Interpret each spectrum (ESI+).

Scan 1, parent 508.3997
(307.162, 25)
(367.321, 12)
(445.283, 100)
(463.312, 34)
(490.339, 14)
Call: Ion formula probably C30H54NO5+. A better scan would help confirm this. Some main peaks are unassigned, so the spectrum may be mixed. Retention time: 1405 s.

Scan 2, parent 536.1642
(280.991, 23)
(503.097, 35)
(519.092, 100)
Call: Likely siloxane background ion. A better scan would help confirm this. Retention time: 1398 s.

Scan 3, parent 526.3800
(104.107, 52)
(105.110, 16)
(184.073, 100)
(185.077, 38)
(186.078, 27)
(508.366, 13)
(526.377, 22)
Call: Ion formula probably C26H55NO7P+. The selected precursor is its M+2 isotope peak. Retention time: 1352 s.

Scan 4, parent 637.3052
(337.023, 8) C11H15O8P2+
(393.086, 17) C15H23O8P2+
(469.117, 5) C21H27O8P2+ loss of C12H24
(525.179, 45) C25H35O8P2+ loss of C8H16
(581.242, 100) C29H43O8P2+ loss of C4H8
(637.305, 11) C33H51O8P2+ precursor
Call: [M+H]+ of C33H50O8P2; best candidate, uncertain: CC(C)(C)c1ccc(OP2(=O)OCC3(CO2)COP(=O)(Oc2ccc(C(C)(C)C)cc2C(C)(C)C)OC3)c(C(C)(C)C)c1. A better scan would help confirm this. Retention time: 1341 s.
Structure candidates for C33H50O8P2 [M+H]+, most likely first: CC(C)(C)c1ccc(OP2(=O)OCC3(CO2)COP(=O)(Oc2ccc(C(C)(C)C)cc2C(C)(C)C)OC3)c(C(C)(C)C)c1 0.60; not listed 0.40

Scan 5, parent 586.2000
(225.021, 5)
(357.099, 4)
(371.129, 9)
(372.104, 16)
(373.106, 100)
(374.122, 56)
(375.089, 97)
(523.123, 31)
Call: Formula candidates: C30H37NO7PS+ (89% of fragment height). Retention time: 1421 s.

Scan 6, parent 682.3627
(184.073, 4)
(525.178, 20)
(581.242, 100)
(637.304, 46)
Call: Formula candidates: C35H58NO8P2+ (93% of fragment height). Mass differences fit C2H7N to 637.304. Retention time: 1343 s.

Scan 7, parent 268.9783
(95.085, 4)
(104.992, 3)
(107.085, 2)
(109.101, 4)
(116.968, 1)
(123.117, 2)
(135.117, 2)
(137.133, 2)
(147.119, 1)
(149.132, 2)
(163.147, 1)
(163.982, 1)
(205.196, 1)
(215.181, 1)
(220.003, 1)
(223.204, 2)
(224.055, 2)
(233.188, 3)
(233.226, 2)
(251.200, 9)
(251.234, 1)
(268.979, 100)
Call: Not annotated. Retention time: 1420 s.

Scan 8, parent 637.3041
(147.117, 16) C11H15+
(184.073, 12) C9H12O4+•
(239.047, 8) C11H12O4P+
(295.109, 4) C15H20O4P+
(337.024, 68) C11H15O8P2+
(393.086, 72) C15H23O8P2+
(469.117, 27) C21H27O8P2+ loss of C12H24
(525.179, 94) C25H35O8P2+ loss of C8H16
(581.242, 100) C29H43O8P2+ loss of C4H8
Call: Ion formula probably C33H51O8P2+. Retention time: 1408 s.
Structure candidates for C33H50O8P2 [M+H]+, most likely first: CC(C)(C)c1ccc(OP2(=O)OCC3(CO2)COP(=O)(Oc2ccc(C(C)(C)C)cc2C(C)(C)C)OC3)c(C(C)(C)C)c1 0.28; not listed 0.72

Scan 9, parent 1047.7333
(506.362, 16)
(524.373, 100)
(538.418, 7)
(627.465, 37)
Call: The ion is C52H109N2O14P2+. A better scan would help confirm this. Some main peaks are unassigned, so the spectrum may be mixed. Retention time: 1375 s.

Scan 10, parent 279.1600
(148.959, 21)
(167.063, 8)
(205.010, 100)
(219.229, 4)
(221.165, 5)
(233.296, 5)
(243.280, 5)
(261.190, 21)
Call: The ion is C16H23O4+. A better scan would help confirm this. Some main peaks are unassigned, so the spectrum may be mixed. Retention time: 1358 s.

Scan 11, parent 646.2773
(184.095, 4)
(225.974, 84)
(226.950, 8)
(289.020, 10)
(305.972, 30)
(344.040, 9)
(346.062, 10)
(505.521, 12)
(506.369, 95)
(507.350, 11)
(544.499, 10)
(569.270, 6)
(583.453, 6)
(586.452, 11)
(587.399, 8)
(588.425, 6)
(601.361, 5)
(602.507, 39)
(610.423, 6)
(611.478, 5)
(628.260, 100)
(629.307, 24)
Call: Ion formula probably C32H44N3O9S+. A better scan would help confirm this. Retention time: 1362 s.

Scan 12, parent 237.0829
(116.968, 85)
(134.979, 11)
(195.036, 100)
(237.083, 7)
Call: Probably not a sample metabolite as such: calcium adduct ion, CaC8H21O3S+. Retention time: 1384 s.

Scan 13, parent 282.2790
(95.086, 10) C7H11+ loss of C11H25NO
(97.101, 13) C7H13+ loss of C11H23NO
(100.076, 7) C5H10NO+ loss of C13H26
(109.101, 9) C8H13+ loss of C10H23NO
(111.081, 5) C7H11O+ loss of C11H25N
(111.117, 10) C8H15+ loss of C10H21NO
(114.091, 11) C6H12NO+ loss of C12H24
(121.101, 9) C9H13+ loss of C9H23NO
(123.117, 4) C9H15+ loss of C9H21NO
(125.096, 5) C8H13O+ loss of C10H23N
(128.107, 9) C7H14NO+ loss of C11H22
(135.117, 12) C10H15+ loss of C8H21NO
(139.112, 5) C9H15O+ loss of C9H21N
(142.123, 7) C8H16NO+ loss of C10H20
(149.133, 11) C11H17+ loss of C7H19NO
(156.138, 5) C9H18NO+ loss of C9H18
(163.148, 7)
(177.164, 5)
(191.179, 4)
(247.242, 33) C18H31+ loss of H2O + NH3
(265.253, 30) C18H33O+ loss of NH3
(282.279, 100) C18H36NO+ precursor
Call: Tentatively the lipid FA 18:1 amide (C18H35NO, [M+H]+). Retention time: 1354 s.

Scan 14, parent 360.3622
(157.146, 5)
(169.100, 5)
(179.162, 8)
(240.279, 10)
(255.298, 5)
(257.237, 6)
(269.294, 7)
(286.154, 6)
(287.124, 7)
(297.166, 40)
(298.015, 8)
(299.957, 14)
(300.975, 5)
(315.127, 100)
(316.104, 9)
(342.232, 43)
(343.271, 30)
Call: Ion formula probably C25H46N+. Retention time: 1388 s.

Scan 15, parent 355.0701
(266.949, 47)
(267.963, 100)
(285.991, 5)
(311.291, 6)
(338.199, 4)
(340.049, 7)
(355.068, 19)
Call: Likely inorganic or metal-containing ion. A better scan would help confirm this. Retention time: 1428 s.

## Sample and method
Organism or sample type: Mus musculus
Mass spectrometer: LTQ Orbitrap Velos
Study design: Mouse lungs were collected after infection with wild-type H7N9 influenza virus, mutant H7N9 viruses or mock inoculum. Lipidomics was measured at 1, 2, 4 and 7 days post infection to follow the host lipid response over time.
Sample metadata: time: 7 days; material: lung; method: lipidomics LC-MS/MS positive mode, LTQ Orbitrap Velos
Study: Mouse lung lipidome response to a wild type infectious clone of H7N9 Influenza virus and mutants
Keywords: omics, lipidomics, H7N9
